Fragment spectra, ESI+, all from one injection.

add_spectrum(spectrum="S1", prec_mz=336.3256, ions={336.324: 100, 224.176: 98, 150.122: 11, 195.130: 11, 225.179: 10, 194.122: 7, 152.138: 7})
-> Ion formula probably C22H42NO+. Another ion of the same compound would help confirm this. Some main peaks are unassigned, so the spectrum may be mixed. Retention time: 5.9 min.

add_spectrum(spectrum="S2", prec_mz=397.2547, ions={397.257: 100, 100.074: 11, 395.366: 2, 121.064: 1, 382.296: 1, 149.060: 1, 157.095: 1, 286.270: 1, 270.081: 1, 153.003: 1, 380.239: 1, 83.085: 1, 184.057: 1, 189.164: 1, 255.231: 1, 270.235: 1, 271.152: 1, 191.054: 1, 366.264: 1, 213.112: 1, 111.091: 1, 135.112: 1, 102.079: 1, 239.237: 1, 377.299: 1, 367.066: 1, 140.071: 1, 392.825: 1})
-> By mass alone: 140.071 C7H10NO2+, 135.112 C5H15N2O2+, 111.091 C6H11N2+, 83.085 C6H11+. Retention time: 5.4 min.

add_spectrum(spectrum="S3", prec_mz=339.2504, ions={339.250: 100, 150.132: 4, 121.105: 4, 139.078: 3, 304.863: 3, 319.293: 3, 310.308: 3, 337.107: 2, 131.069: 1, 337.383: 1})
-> Ion formula C18H36NaO4+; adduct and structure open. Another ion of the same compound would help confirm this. Retention time: 5.6 min.

add_spectrum(spectrum="S4", prec_mz=745.5074, ions={745.507: (100, "C38H74NaO12+ precursor"), 310.284: 1, 309.278: (1, "C20H37O2+"), 463.251: 1, 741.548: 1})
-> Likely formula C38H74O12 ([M+Na]+, ion C38H74NaO12+). This scan alone may not settle the call. Estimated probability 0.80. Retention time: 5.7 min.
Ranked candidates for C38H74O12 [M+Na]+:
  CCCCCCCCC=CCCCCCCCC(=O)OCCOCCOCCOCCOCCOCCOCCOCCOCCOCCO (in silico), p=0.16
  not listed, p=0.84

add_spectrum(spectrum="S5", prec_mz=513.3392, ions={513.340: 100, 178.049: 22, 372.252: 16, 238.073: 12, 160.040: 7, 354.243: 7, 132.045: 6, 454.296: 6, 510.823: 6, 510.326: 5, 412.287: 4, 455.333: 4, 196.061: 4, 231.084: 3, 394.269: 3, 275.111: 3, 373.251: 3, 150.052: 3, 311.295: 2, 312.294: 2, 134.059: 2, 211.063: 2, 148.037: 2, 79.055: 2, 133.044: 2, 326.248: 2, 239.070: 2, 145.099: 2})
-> Ion formula probably C26H50NaO8+. This scan alone may not settle the call. Retention time: 6.0 min.

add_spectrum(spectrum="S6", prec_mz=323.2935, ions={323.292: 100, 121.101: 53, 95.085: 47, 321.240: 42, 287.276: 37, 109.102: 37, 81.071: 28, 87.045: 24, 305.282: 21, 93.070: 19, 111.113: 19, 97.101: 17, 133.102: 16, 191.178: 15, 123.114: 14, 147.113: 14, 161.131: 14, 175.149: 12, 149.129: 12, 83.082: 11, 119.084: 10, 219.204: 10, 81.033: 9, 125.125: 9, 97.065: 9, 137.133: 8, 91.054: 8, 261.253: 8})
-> Ion formula C21H39O2+; adduct and structure open. This scan alone may not settle the call. Retention time: 5.2 min.

add_spectrum(spectrum="S7", prec_mz=329.2674, ions={95.085: (100, "C7H11+"), 81.069: (79, "C6H9+"), 109.101: (64, "C8H13+"), 121.100: 29, 233.223: 19, 93.070: (17, "C7H9+"), 123.115: 17, 137.130: 17, 135.117: (17, "C10H15+"), 149.131: (15, "C11H17+"), 83.086: (15, "C6H11+"), 251.236: (14, "C17H31O+"), 107.084: (8, "C8H11+"), 97.100: 8, 111.117: (8, "C8H15+"), 79.052: 7, 151.145: 7, 82.074: 6, 124.122: 5, 293.247: (5, "C19H33O2+"), 138.132: 4, 91.056: 3, 191.178: 3, 161.128: 3, 103.038: 3, 112.119: 3, 136.121: 3, 110.088: 3})
-> [M+H]+ of C19H36O4; a weak lead is Avocadene 1-acetate, C=CCCCCCCCCCCCC(O)CC(O)COC(C)=O or something close to it. Estimated probability 0.67. Retention time: 5.0 min.
Ranked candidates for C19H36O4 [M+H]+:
  Avocadene 1-acetate, C=CCCCCCCCCCCCC(O)CC(O)COC(C)=O, p=0.67
  [(3R,5R)-1,3-dihydroxyheptadec-16-en-5-yl] acetate, C=CCCCCCCCCCCC(CC(O)CCO)OC(C)=O, p=0.07
  3,5-dihydroxyheptadec-16-enyl acetate, C=CCCCCCCCCCCC(O)CC(O)CCOC(C)=O, p=0.05
  1,5-dihydroxyheptadec-16-en-3-yl acetate, C=CCCCCCCCCCCC(O)CC(CCO)OC(C)=O, p=0.04
  not listed, p=0.17

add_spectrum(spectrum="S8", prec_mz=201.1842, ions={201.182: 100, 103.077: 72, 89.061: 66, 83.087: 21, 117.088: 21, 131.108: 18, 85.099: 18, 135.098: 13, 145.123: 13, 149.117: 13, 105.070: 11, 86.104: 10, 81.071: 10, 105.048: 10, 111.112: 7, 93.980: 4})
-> Precursor loses C4H8 to 145.123. By mass alone: 145.123 C8H17O2+. Retention time: 5.0 min.

add_spectrum(spectrum="S9", prec_mz=380.3149, ions={102.054: (100, "C4H8NO2+"), 380.313: (25, "C23H42NO3+ precursor"), 320.292: (21, "C21H38NO+"), 303.266: 8, 103.055: 6, 107.088: 6, 95.086: (6, "C7H11+"), 321.300: 5, 304.270: 4, 97.103: 4, 81.069: 4, 378.251: 3, 83.084: 3, 123.112: 3, 83.045: 2, 337.162: 2, 111.118: 2, 357.121: 2})
-> Likely formula C23H41NO3 ([M+H]+, ion C23H42NO3+). Estimated probability 0.76. Retention time: 6.2 min.

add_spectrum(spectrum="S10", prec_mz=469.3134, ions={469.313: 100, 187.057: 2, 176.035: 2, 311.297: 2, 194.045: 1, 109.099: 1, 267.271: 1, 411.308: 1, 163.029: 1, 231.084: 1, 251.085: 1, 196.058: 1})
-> Ion formula probably C24H46NaO7+. Another ion of the same compound would help confirm this. Retention time: 6.0 min.

add_spectrum(spectrum="S11", prec_mz=281.2463, ions={97.100: (100, "C7H13+"), 95.084: (96, "C7H11+"), 111.117: (80, "C8H15+"), 83.085: (69, "C6H11+"), 263.236: (62, "C18H31O+"), 245.225: (55, "C18H29+"), 165.125: 41, 221.226: (34, "C16H29+"), 133.101: (32, "C10H13+"), 175.147: 30, 119.085: (29, "C9H11+"), 151.112: (25, "C10H15O+"), 179.140: 24, 79.055: (24, "C6H7+"), 81.070: (24, "C6H9+"), 246.226: 23, 97.062: 23, 193.153: 23, 153.163: (21, "C11H21+"), 123.117: (20, "C9H15+"), 161.130: 19, 135.116: (18, "C10H15+"), 167.141: 17, 169.129: 14, 139.113: 14, 163.147: (14, "C12H19+"), 83.051: 12, 84.088: 12})
-> Ion formula C18H33O2+; adduct and structure open. Estimated probability 1.00. Retention time: 6.2 min.

add_spectrum(spectrum="S12", prec_mz=381.2245, ions={381.224: (100, "C19H34NaO6+ precursor"), 379.244: 19, 321.202: (15, "C17H30NaO4+"), 95.086: (12, "C7H11+"), 179.179: (8, "C13H23+"), 85.064: (4, "C5H9O+"), 299.219: (3, "C15H32NaO4+"), 319.215: 3, 125.100: 2, 109.095: 2, 263.204: 2, 303.235: 2, 127.071: 2, 322.209: 2, 143.086: (2, "C11H11+"), 249.143: 2, 261.183: 2, 96.091: 1, 135.118: 1, 163.150: 1, 123.116: (1, "C9H15+"), 311.252: 1, 151.113: 1, 177.159: 1, 85.103: 1, 91.053: (1, "C7H7+"), 266.285: 1, 97.101: (1, "C7H13+")})
-> Ion formula probably C19H34NaO6+. This scan alone may not settle the call. Estimated probability 0.79. Retention time: 4.8 min.

add_spectrum(spectrum="S13", prec_mz=317.2689, ions={255.230: (100, "C16H31O2+"), 95.085: (23, "C7H11+"), 256.234: 20, 109.102: 16, 123.116: (12, "C9H15+"), 81.070: (11, "C6H9+"), 211.204: (11, "C14H27O+"), 83.086: (8, "C6H11+"), 97.103: 6, 85.098: 5, 111.116: (4, "C8H15+"), 281.281: 4, 125.133: 4, 263.276: 4, 137.137: 3, 299.296: 3, 76.075: 3, 298.309: 3, 82.072: 2, 165.163: 2})
-> Likely 2-(2-hydroxyethoxy)ethyl tetradecanoate, CCCCCCCCCCCCCC(=O)OCCOCCO or a close isomer (C18H36O4, [M+H]+). Estimated probability 0.72. Retention time: 5.6 min.
Ranked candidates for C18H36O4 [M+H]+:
  2-(2-hydroxyethoxy)ethyl tetradecanoate, CCCCCCCCCCCCCC(=O)OCCOCCO, p=0.72
  not listed, p=0.28

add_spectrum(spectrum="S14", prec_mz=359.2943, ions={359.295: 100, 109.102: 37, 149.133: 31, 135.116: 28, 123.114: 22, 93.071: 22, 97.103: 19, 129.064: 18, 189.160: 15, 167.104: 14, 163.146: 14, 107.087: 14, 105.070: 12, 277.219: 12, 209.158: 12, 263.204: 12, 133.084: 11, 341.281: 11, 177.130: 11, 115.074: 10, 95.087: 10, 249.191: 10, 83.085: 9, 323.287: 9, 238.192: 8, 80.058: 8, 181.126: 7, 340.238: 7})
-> Ion formula C24H39O2+; adduct and structure open. Retention time: 5.0 min.

add_spectrum(spectrum="S15", prec_mz=409.2558, ions={409.256: (100, "C21H38NaO6+ precursor"), 349.236: (21, "C21H33O4+"), 407.279: 7, 256.234: 7, 109.101: (5, "C8H13+"), 95.085: (5, "C7H11+"), 257.242: 4, 207.209: 4, 255.230: (3, "C16H31O2+"), 350.243: 3, 289.217: (2, "C19H29O2+"), 290.217: 2, 123.116: (2, "C9H15+"), 137.131: (2, "C10H17+"), 347.261: 2, 111.119: 2, 81.066: 2, 256.051: 1, 265.248: 1, 350.309: 1, 291.161: 1, 348.248: 1, 191.094: 1, 167.033: (1, "C8H7O4+"), 172.147: 1, 145.085: (1, "C7H13O3+"), 223.046: 1, 113.058: (1, "C4H10NaO2+")})
-> Likely formula C21H38O6 ([M+Na]+, ion C21H38NaO6+). This scan alone may not settle the call. Estimated probability 0.77. Retention time: 5.3 min.

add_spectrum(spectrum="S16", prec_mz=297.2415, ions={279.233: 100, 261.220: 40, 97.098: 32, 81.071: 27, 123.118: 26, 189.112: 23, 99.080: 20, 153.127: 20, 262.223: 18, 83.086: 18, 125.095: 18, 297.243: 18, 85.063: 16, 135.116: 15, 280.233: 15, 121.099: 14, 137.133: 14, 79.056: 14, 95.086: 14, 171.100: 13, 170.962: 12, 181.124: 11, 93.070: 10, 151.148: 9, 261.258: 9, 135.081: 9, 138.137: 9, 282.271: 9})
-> Ion formula C18H33O3+; adduct and structure open. Retention time: 5.0 min.

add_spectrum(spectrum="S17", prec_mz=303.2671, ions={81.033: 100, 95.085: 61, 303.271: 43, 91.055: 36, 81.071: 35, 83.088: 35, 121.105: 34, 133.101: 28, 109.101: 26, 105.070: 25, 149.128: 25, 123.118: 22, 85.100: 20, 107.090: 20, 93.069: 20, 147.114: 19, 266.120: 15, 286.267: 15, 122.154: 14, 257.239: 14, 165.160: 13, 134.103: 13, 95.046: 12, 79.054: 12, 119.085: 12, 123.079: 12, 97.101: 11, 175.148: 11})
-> Ion formula C21H35O+; adduct and structure open. Retention time: 5.9 min.

add_spectrum(spectrum="S18", prec_mz=380.3152, ions={102.054: (100, "C4H8NO2+"), 380.314: (40, "C23H42NO3+ precursor"), 320.290: 16, 303.267: (11, "C21H35O+"), 81.068: 7, 95.086: (5, "C7H11+"), 107.087: 5, 145.103: 5, 149.132: 4, 378.318: 4, 378.292: 3, 123.082: 3, 121.069: 3, 131.081: 3, 103.059: 3, 321.305: 3, 83.085: 3, 98.988: 2, 233.985: 2, 257.231: 2, 109.101: 2, 137.092: 2, 147.112: 2, 261.265: 2, 119.081: 2, 149.022: 2, 285.254: 2, 302.826: 2})
-> Likely formula C23H41NO3 ([M+H]+, ion C23H42NO3+). Estimated probability 0.75. Retention time: 5.8 min.

add_spectrum(spectrum="S19", prec_mz=493.3736, ions={255.231: (100, "C16H31O2+"), 256.234: 16, 89.060: 4, 133.086: 3})
-> [M+H]+ of C26H52O8; a weak lead is CCCCCCCCCCCCCC(=O)OCCOCCOCCOCCOCCOCCO or something close to it. Estimated probability 0.68. Retention time: 5.2 min.
Ranked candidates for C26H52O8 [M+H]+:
  CCCCCCCCCCCCCC(=O)OCCOCCOCCOCCOCCOCCO, p=0.68
  not listed, p=0.32

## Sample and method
Species: Homo sapiens
MS platform: maXis
Preparation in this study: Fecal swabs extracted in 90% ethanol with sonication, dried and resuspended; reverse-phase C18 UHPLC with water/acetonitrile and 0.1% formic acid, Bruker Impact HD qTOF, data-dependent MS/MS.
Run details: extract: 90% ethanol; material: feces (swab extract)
Title: AMG 500 09202016
